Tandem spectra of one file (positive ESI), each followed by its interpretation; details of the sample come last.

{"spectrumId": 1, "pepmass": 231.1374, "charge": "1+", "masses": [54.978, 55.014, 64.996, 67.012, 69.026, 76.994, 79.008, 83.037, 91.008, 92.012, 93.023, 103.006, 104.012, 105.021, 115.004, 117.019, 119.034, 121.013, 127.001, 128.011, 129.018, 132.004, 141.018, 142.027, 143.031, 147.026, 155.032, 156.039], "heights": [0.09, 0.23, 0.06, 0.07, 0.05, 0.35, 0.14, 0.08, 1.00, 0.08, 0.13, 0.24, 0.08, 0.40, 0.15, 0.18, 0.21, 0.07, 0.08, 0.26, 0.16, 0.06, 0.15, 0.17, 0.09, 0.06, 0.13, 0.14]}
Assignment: Ion formula C15H19O2+; adduct and structure open. This scan alone may not settle the call. Some main peaks are unassigned, so the spectrum may be mixed. Observed at 3.2 min.

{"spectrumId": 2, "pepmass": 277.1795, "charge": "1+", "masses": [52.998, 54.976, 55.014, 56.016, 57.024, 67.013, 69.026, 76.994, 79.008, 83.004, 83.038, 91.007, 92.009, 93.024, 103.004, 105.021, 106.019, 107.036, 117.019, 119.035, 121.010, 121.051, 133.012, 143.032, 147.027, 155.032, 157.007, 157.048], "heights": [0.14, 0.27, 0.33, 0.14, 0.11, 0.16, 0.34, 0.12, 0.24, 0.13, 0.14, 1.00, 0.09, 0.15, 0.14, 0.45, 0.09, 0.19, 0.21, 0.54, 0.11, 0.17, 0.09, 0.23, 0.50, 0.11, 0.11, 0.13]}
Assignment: Ion formula C17H25O3+; adduct and structure open. This scan alone may not settle the call. Some main peaks are unassigned, so the spectrum may be mixed. Observed at 3.2 min.

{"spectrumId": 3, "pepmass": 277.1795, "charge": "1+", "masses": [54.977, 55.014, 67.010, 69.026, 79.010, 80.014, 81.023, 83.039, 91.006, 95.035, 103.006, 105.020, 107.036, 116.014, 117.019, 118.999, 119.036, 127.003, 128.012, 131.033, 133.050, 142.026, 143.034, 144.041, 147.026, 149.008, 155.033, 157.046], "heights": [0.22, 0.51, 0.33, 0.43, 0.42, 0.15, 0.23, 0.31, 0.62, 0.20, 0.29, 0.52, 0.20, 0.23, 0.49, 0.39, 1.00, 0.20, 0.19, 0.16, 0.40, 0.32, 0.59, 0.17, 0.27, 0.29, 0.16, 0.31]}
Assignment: Ion formula C17H25O3+; adduct and structure open. This scan alone may not settle the call. Some main peaks are unassigned, so the spectrum may be mixed. Observed at 3.3 min.

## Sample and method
Species named by the depositors: Marine sponges, algae and tunicates
Study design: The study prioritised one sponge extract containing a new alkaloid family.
Sample metadata: method: UPLC-QTOF MS/MS, Agilent 6545; material: marine sponge n-BuOH extract; extract: n-BuOH partition of EtOH extract
Title: Marine Specimens Lab
Accession: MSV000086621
